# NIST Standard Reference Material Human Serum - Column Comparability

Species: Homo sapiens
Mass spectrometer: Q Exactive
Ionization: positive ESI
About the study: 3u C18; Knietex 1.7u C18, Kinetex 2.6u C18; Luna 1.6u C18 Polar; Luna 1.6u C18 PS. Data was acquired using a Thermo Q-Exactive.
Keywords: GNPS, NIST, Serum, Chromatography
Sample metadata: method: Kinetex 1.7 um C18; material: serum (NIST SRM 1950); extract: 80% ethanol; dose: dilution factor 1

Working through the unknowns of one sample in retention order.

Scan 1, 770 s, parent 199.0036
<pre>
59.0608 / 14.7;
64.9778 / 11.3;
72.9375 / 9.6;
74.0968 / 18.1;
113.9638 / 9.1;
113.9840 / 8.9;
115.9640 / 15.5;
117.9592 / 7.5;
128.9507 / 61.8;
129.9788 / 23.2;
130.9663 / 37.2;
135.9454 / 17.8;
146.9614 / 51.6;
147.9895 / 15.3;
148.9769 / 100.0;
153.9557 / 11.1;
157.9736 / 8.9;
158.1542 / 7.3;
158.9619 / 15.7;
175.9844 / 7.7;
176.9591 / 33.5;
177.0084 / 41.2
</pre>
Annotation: Likely inorganic or metal-containing ion.

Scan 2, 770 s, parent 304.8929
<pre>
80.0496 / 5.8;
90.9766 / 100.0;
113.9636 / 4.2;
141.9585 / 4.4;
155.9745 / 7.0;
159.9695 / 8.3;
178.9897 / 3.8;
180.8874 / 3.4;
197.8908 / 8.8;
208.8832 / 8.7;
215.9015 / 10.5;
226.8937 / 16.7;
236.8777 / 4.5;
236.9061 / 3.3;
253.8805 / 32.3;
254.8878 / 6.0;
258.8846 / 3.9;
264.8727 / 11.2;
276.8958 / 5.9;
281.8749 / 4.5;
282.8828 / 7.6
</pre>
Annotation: Likely inorganic or metal-containing ion.

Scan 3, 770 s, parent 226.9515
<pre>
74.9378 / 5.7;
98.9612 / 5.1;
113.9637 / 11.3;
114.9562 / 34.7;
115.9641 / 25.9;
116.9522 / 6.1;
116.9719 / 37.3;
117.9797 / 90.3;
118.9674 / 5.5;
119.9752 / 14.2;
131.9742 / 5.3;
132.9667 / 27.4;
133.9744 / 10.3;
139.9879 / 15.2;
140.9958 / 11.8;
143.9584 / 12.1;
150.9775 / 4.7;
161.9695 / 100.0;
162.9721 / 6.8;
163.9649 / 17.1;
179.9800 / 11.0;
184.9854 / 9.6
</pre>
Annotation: Likely inorganic or metal-containing ion.

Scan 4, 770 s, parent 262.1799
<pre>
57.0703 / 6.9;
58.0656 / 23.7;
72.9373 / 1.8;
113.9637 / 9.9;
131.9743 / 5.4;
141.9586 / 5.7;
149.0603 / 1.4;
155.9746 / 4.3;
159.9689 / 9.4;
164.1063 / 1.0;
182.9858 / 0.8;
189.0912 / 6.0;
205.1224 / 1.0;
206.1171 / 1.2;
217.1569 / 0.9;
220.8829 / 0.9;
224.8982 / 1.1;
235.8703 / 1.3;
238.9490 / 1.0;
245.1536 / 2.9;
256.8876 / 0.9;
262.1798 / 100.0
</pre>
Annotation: Likely formula C16H23NO2 ([M+H]+, ion C16H24NO2+). A better scan would help confirm this.
Annotated peaks: 262.1798 C16H24NO2+ precursor | 245.1536 C16H21O2+ (NH3 lost) | 206.1171 C12H16NO2+ (C4H8 lost) | 205.1224 C13H17O2+ (C3H7N lost) | 189.0912 C12H13O2+ (C4H11N lost) | 164.1063 C10H14NO+ (C6H10O lost) | 149.0603 C9H9O2+ | 58.0656 C3H8N+ | 57.0703 C4H9+

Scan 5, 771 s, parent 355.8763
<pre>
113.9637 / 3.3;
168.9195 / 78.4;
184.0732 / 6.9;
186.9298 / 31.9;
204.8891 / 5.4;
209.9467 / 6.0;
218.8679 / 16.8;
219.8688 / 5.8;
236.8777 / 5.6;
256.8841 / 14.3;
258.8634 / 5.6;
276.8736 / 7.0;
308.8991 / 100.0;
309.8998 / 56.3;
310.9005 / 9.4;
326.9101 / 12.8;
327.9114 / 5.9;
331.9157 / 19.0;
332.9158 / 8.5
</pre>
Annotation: Likely inorganic or metal-containing ion.

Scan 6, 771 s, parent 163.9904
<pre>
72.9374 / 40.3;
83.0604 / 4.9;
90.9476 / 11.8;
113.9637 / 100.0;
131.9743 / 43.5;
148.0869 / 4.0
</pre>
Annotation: Likely inorganic or metal-containing ion.

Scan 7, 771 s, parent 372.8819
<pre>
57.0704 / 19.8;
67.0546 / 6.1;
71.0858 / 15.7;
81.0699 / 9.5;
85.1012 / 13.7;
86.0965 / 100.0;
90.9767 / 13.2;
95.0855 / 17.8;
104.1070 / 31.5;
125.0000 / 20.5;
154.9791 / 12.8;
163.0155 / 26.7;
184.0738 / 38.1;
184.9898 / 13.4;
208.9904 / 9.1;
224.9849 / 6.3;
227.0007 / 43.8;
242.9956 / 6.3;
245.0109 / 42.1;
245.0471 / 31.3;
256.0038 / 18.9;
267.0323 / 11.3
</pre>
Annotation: Likely inorganic or metal-containing ion. A better scan would help confirm this.

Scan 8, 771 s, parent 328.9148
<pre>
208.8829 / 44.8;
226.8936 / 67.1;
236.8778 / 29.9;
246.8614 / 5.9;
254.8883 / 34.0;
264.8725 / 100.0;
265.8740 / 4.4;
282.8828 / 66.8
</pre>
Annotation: Likely inorganic or metal-containing ion.

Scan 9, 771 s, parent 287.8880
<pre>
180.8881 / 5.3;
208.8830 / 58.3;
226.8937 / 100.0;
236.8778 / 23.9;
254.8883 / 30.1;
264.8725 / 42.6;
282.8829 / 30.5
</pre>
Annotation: Likely inorganic or metal-containing ion.

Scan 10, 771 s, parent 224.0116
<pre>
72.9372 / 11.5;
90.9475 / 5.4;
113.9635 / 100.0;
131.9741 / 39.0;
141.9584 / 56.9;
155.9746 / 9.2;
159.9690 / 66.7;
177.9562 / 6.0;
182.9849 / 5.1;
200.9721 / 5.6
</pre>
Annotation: Likely inorganic or metal-containing ion.

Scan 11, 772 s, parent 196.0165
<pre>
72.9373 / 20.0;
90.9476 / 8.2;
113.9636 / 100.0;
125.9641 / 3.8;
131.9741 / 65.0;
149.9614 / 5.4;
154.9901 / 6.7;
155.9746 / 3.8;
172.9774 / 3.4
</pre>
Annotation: Likely inorganic or metal-containing ion.

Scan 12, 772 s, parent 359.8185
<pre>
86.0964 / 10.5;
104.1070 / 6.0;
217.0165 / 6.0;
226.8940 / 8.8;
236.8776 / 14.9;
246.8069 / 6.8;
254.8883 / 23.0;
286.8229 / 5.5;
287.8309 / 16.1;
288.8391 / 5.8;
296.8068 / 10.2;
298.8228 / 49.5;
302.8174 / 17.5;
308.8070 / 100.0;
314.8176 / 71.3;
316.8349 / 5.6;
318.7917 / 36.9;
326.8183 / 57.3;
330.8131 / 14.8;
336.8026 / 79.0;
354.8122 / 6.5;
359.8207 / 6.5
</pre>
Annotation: Likely inorganic or metal-containing ion.

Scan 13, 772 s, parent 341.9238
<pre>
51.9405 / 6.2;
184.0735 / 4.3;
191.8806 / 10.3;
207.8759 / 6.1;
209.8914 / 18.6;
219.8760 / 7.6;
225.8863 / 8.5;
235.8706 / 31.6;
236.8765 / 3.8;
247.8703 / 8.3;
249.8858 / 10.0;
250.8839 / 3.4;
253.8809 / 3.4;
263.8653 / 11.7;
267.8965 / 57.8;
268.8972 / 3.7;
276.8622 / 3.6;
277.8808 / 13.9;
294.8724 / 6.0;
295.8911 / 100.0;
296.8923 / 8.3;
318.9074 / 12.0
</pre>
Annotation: Likely inorganic or metal-containing ion.

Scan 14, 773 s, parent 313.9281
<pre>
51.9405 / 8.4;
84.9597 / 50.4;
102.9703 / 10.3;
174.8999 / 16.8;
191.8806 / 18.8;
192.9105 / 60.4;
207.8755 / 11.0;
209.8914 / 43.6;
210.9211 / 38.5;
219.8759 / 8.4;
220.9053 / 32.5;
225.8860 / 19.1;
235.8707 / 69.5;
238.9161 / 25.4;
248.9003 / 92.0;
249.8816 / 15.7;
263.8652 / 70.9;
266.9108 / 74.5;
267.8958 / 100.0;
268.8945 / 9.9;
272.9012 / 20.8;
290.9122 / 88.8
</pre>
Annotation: Likely inorganic or metal-containing ion.

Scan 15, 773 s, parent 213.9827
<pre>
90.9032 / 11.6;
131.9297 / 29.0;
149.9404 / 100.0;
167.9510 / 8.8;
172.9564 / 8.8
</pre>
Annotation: Likely inorganic or metal-containing ion.

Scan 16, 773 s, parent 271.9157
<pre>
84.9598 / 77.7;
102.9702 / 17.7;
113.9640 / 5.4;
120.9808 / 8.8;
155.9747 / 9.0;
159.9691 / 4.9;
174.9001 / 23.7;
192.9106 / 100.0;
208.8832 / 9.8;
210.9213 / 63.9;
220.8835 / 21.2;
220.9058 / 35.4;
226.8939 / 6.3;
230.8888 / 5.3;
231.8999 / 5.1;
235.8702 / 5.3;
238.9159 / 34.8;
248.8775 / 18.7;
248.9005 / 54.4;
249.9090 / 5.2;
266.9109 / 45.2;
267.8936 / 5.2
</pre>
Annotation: Likely inorganic or metal-containing ion.

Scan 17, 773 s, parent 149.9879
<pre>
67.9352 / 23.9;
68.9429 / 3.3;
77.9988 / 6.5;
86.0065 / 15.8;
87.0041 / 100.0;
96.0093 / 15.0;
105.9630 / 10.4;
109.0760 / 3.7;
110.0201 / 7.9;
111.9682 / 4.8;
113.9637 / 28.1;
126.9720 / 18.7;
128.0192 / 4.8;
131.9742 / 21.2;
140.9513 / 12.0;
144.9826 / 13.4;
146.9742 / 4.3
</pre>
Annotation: Likely inorganic or metal-containing ion. A better scan would help confirm this.

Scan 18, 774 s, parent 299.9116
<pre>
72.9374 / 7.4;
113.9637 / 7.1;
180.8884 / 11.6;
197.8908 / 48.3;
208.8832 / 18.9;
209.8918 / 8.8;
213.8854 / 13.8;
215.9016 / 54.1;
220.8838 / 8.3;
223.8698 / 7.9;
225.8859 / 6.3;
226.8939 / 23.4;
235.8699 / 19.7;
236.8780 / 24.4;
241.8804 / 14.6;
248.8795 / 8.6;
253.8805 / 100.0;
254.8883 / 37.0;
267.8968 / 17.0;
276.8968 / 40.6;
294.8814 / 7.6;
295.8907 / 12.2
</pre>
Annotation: Likely inorganic or metal-containing ion.

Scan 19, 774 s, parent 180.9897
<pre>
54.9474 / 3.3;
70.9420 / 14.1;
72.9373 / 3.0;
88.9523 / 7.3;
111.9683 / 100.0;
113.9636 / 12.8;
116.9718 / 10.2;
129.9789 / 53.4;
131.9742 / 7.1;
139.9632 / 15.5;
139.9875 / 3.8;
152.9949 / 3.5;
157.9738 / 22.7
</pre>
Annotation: Likely inorganic or metal-containing ion.

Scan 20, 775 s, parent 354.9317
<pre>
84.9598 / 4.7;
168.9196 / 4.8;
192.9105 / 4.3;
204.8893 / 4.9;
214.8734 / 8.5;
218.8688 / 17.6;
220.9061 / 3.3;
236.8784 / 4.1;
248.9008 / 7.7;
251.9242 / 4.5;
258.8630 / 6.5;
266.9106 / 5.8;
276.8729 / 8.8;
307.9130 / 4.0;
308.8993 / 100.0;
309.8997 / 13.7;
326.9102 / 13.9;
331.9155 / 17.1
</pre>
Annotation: Likely inorganic or metal-containing ion.

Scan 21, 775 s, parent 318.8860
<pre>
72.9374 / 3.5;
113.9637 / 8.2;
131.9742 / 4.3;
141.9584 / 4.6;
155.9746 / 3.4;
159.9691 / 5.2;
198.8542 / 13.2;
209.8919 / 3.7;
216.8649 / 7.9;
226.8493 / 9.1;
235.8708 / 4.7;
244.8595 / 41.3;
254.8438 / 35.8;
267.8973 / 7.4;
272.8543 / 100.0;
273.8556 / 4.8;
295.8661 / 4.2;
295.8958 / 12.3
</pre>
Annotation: Likely inorganic or metal-containing ion.

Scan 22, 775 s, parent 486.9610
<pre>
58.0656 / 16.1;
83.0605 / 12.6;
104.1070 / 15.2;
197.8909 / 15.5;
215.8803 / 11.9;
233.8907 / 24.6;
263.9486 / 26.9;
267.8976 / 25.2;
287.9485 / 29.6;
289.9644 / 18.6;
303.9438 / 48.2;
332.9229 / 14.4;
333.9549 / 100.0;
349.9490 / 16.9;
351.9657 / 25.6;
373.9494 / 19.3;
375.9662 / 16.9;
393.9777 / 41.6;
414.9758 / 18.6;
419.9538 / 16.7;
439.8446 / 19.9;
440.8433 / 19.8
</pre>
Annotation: Likely inorganic or metal-containing ion.
